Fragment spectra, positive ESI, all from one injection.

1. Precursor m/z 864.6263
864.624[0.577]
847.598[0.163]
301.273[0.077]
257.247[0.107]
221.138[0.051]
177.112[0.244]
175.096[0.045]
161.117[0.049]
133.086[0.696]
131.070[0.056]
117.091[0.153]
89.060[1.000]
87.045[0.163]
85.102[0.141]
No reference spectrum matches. Formula: undetermined. Fragments with one fitting formula: 117.091 C6H13O2+, 89.060 C4H9O2+, 87.045 C4H7O2+. Often a marker: 89.060 (polyethylene glycol unit); isomers are possible. Retention time: 7.2 min.

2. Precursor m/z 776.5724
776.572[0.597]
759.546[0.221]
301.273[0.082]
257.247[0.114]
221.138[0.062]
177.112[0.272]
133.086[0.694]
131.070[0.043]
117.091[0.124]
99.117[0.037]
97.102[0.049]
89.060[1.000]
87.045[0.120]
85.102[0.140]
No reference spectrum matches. Formula: undetermined. Fragments with one fitting formula: 117.091 C6H13O2+, 89.060 C4H9O2+, 85.102 C6H13+. Often a marker: 89.060 (polyethylene glycol unit); isomers are possible. Retention time: 7.2 min.

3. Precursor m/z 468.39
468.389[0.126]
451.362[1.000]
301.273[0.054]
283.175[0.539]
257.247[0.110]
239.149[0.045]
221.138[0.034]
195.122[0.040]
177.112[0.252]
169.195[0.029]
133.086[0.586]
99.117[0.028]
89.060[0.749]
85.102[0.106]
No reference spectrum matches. Formula: undetermined. Fragments with one fitting formula: 89.060 C4H9O2+, 85.102 C6H13+. Often a marker: 89.060 (polyethylene glycol unit); isomers are possible. Retention time: 7.4 min.

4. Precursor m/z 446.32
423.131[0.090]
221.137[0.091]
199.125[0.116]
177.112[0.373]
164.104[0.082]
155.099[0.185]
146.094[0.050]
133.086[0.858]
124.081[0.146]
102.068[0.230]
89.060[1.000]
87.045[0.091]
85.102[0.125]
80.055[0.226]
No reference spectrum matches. Formula: undetermined. Fragments with one fitting formula: 89.060 C4H9O2+, 87.045 C4H7O2+, 85.102 C6H13+. Often a marker: 89.060 (polyethylene glycol unit); isomers are possible. Retention time: 7.2 min.

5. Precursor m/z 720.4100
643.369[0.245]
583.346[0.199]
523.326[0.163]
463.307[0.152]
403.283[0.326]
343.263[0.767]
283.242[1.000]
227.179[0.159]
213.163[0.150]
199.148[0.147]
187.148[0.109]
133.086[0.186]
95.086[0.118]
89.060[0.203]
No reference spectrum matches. Formula: undetermined. Fragments with one fitting formula: 95.086 C7H11+, 89.060 C4H9O2+. Often a marker: 89.060 (polyethylene glycol unit); isomers are possible. Retention time: 7.3 min.

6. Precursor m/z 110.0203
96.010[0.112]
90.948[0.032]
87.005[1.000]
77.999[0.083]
Probably not a sample metabolite as such: magnesium adduct ion, MgC2H4N3O+. (p = 0.92). Retention time: 7.4 min.

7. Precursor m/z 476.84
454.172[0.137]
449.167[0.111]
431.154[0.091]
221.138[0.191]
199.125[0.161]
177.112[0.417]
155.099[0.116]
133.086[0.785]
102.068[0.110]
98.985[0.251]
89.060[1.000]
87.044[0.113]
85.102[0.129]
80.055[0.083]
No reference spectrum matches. Formula: undetermined. Fragments with one fitting formula: 89.060 C4H9O2+, 87.044 C4H7O2+, 85.102 C6H13+. Often a marker: 89.060 (polyethylene glycol unit); isomers are possible. Retention time: 7.2 min.

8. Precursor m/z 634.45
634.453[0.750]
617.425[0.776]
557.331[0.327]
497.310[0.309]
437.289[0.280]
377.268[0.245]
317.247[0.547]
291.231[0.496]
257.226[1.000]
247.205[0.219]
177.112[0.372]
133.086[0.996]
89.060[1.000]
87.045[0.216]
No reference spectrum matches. Formula: undetermined. Fragments with one fitting formula: 89.060 C4H9O2+, 87.045 C4H7O2+. Often a marker: 89.060 (polyethylene glycol unit); isomers are possible. Retention time: 7.2 min.

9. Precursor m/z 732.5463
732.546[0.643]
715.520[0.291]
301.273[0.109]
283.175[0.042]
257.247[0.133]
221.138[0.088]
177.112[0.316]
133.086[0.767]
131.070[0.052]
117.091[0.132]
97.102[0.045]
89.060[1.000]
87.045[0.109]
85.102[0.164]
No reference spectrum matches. Formula: undetermined. Fragments with one fitting formula: 117.091 C6H13O2+, 89.060 C4H9O2+, 85.102 C6H13+. Often a marker: 89.060 (polyethylene glycol unit); isomers are possible. Retention time: 7.3 min.

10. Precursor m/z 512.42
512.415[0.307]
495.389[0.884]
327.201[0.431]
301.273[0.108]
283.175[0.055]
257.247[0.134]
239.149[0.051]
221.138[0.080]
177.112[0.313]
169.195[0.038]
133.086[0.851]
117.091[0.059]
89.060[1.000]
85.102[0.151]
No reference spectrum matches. Formula: undetermined. Fragments with one fitting formula: 117.091 C6H13O2+, 89.060 C4H9O2+, 85.102 C6H13+. Often a marker: 89.060 (polyethylene glycol unit); isomers are possible. Retention time: 7.3 min.

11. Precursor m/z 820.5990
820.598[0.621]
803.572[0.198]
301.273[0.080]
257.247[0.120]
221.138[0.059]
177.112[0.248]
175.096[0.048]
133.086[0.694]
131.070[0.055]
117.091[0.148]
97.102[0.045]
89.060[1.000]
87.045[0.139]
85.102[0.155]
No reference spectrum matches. Formula: undetermined. Fragments with one fitting formula: 117.091 C6H13O2+, 89.060 C4H9O2+, 85.102 C6H13+. Often a marker: 89.060 (polyethylene glycol unit); isomers are possible. Retention time: 7.2 min.

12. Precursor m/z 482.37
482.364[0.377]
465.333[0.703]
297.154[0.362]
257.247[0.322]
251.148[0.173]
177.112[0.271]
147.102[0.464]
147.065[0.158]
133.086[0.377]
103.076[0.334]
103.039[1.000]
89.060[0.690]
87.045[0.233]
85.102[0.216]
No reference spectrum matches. Formula: undetermined. Fragments with one fitting formula: 103.076 C5H11O2+, 103.039 C4H7O3+, 89.060 C4H9O2+. Often a marker: 89.060 (polyethylene glycol unit); isomers are possible. Retention time: 7.4 min.

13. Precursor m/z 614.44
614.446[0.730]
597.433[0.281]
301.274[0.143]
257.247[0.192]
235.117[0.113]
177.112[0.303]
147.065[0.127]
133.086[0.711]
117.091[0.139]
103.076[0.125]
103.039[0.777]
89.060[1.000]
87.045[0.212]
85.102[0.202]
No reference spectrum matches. Formula: undetermined. Fragments with one fitting formula: 103.039 C4H7O3+, 89.060 C4H9O2+, 87.045 C4H7O2+. Often a marker: 89.060 (polyethylene glycol unit); isomers are possible. Retention time: 7.4 min.

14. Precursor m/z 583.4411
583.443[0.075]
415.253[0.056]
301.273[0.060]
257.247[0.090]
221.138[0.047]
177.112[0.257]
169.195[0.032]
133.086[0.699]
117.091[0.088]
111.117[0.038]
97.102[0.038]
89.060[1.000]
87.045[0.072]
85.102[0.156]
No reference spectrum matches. Formula: undetermined. Fragments with one fitting formula: 117.091 C6H13O2+, 89.060 C4H9O2+, 85.102 C6H13+. Often a marker: 89.060 (polyethylene glycol unit); isomers are possible. Retention time: 7.3 min.

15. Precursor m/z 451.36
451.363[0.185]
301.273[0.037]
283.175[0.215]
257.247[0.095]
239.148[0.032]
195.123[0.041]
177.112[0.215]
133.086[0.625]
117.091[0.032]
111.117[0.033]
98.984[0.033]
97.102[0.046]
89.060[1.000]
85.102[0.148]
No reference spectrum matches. Formula: undetermined. Fragments with one fitting formula: 89.060 C4H9O2+, 85.102 C6H13+. Often a marker: 89.060 (polyethylene glycol unit); isomers are possible. Retention time: 7.4 min.

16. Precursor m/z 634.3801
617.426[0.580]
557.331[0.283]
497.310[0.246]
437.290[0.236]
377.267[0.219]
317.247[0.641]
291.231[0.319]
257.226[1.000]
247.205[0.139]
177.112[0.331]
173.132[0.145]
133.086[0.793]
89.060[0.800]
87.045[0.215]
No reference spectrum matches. Formula: undetermined. Fragments with one fitting formula: 173.132 C13H17+, 89.060 C4H9O2+, 87.045 C4H7O2+. Often a marker: 89.060 (polyethylene glycol unit); isomers are possible. Retention time: 7.3 min.

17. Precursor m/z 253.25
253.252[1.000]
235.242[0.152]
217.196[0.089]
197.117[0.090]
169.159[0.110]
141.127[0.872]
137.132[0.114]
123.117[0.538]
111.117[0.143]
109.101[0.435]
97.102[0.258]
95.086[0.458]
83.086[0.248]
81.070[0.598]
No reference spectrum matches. Formula: undetermined. Retention time: 7.4 min.

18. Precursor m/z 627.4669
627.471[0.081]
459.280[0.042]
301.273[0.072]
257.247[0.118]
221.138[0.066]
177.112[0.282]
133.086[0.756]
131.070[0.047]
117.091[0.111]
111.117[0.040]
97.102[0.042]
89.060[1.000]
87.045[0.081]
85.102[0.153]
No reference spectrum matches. Formula: undetermined. Fragments with one fitting formula: 117.091 C6H13O2+, 89.060 C4H9O2+, 85.102 C6H13+. Often a marker: 89.060 (polyethylene glycol unit); isomers are possible. Retention time: 7.3 min.

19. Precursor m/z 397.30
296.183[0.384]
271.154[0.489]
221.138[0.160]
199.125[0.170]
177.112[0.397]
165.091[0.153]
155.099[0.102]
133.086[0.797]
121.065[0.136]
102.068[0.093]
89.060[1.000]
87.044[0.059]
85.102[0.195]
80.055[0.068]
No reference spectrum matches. Formula: undetermined. Fragments with one fitting formula: 121.065 C8H9O+, 89.060 C4H9O2+, 85.102 C6H13+. Often a marker: 89.060 (polyethylene glycol unit); isomers are possible. Retention time: 7.3 min.

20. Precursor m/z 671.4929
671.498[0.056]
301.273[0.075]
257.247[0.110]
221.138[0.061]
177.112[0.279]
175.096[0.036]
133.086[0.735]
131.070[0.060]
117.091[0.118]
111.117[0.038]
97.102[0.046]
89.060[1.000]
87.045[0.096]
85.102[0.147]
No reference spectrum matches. Formula: undetermined. Fragments with one fitting formula: 117.091 C6H13O2+, 89.060 C4H9O2+, 85.102 C6H13+. Often a marker: 89.060 (polyethylene glycol unit); isomers are possible. Retention time: 7.3 min.

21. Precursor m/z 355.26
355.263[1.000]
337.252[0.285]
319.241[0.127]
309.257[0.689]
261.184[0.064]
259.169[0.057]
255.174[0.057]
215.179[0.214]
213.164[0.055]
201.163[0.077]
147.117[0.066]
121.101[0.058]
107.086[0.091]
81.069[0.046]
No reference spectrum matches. Formula: undetermined. Fragments with one fitting formula: 147.117 C11H15+, 121.101 C9H13+, 107.086 C8H11+. Retention time: 7.4 min.

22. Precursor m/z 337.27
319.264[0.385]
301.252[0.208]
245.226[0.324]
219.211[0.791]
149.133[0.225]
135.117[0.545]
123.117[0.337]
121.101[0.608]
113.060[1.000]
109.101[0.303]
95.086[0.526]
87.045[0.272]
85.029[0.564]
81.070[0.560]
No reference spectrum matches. Formula: undetermined. Fragments with one fitting formula: 121.101 C9H13+, 113.060 C6H9O2+, 85.029 C4H5O2+. Retention time: 7.3 min.

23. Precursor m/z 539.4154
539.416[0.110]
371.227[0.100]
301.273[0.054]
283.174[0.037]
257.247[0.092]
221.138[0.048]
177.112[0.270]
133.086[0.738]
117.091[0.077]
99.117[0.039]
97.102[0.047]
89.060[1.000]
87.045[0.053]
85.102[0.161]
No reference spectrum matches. Formula: undetermined. Fragments with one fitting formula: 117.091 C6H13O2+, 89.060 C4H9O2+, 85.102 C6H13+. Often a marker: 89.060 (polyethylene glycol unit); isomers are possible. Retention time: 7.3 min.

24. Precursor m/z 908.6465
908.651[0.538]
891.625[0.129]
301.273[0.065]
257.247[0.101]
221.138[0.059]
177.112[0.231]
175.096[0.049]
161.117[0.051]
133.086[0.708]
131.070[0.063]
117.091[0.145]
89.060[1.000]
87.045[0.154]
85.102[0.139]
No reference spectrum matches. Formula: undetermined. Fragments with one fitting formula: 117.091 C6H13O2+, 89.060 C4H9O2+, 87.045 C4H7O2+. Often a marker: 89.060 (polyethylene glycol unit); isomers are possible. Retention time: 7.2 min.

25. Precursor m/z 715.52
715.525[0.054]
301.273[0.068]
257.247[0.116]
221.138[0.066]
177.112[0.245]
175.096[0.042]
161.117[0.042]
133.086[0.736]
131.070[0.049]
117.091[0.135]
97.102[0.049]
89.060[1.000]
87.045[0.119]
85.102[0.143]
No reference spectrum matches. Formula: undetermined. Fragments with one fitting formula: 117.091 C6H13O2+, 89.060 C4H9O2+, 85.102 C6H13+. Often a marker: 89.060 (polyethylene glycol unit); isomers are possible. Retention time: 7.3 min.

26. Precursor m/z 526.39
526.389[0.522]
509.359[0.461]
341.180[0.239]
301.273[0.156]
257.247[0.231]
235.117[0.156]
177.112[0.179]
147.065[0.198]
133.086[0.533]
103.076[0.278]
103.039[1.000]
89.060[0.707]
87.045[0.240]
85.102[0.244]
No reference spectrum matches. Formula: undetermined. Fragments with one fitting formula: 103.076 C5H11O2+, 103.039 C4H7O3+, 89.060 C4H9O2+. Often a marker: 89.060 (polyethylene glycol unit); isomers are possible. Retention time: 7.4 min.

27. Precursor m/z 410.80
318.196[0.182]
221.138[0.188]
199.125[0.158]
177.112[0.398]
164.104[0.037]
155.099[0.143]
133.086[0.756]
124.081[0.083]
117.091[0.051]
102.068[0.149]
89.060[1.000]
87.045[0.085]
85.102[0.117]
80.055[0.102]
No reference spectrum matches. Formula: undetermined. Fragments with one fitting formula: 89.060 C4H9O2+, 87.045 C4H7O2+, 85.102 C6H13+. Often a marker: 89.060 (polyethylene glycol unit); isomers are possible. Retention time: 7.2 min.

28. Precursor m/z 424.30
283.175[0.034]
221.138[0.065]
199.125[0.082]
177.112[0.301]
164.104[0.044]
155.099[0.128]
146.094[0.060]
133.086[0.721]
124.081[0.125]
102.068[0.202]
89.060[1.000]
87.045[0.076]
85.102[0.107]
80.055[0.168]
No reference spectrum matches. Formula: undetermined. Fragments with one fitting formula: 89.060 C4H9O2+, 87.045 C4H7O2+, 85.102 C6H13+. Often a marker: 89.060 (polyethylene glycol unit); isomers are possible. Retention time: 7.2 min.

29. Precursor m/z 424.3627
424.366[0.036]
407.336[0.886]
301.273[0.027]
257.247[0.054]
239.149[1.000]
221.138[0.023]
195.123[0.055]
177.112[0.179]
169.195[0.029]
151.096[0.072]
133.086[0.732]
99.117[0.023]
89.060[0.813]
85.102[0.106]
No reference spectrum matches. Formula: undetermined. Fragments with one fitting formula: 89.060 C4H9O2+, 85.102 C6H13+. Often a marker: 89.060 (polyethylene glycol unit); isomers are possible. Retention time: 7.4 min.

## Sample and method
Source: Homo sapiens
Acquired on: Q Exactive
Study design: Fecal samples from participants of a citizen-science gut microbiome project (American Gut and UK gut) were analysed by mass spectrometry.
Method: Q Exactive
Material: feces
Project: AMG SeedGrant
Tags: fecal, American gut, uk gut
